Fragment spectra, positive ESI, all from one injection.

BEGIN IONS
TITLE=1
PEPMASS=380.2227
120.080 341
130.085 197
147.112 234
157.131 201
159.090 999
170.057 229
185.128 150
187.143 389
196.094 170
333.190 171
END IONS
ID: By mass alone: 159.090 C10H11N2+, 120.080 C8H10N+. Possible markers: 159.090 (tryptophan immonium), 120.080 (phenylalanine immonium). No formula scored well. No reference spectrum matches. Eluted at 3.7 min.

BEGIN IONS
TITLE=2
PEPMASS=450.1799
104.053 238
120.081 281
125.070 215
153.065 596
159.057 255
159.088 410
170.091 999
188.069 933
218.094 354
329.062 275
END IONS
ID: Best ion formula, uncertain: C20H28N5O5S+. Eluted at 3.7 min.
Ranked candidates for C20H27N5O5S [M+H]+: CSCCC(NC(=O)C(N)CC(N)=O)C(=O)NC(Cc1c[nH]c2ccccc12)C(=O)O, p=6%; CSCCC(N)C(=O)NC(CC(N)=O)C(=O)NC(Cc1c[nH]c2ccccc12)C(=O)O, p=4%; something else, p=90%
Assigned peaks: 104.053: C4H10NS+; 120.081: C8H10N+; 125.070: C6H9N2O+; 153.065: C7H9N2O2+; 170.091: C7H12N3O2+; 188.069: C11H10NO2+

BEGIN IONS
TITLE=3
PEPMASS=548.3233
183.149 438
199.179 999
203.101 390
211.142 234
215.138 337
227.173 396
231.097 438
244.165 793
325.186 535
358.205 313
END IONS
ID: Best ion formula, uncertain: C27H50NO8S+. The call may need more than this one scan. Much of the strong signal is not assigned to this ion. Eluted at 3.7 min.

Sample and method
Organisms in the study include: Homo sapiens, Rattus norvegicus
MS platform: maXis
Preparation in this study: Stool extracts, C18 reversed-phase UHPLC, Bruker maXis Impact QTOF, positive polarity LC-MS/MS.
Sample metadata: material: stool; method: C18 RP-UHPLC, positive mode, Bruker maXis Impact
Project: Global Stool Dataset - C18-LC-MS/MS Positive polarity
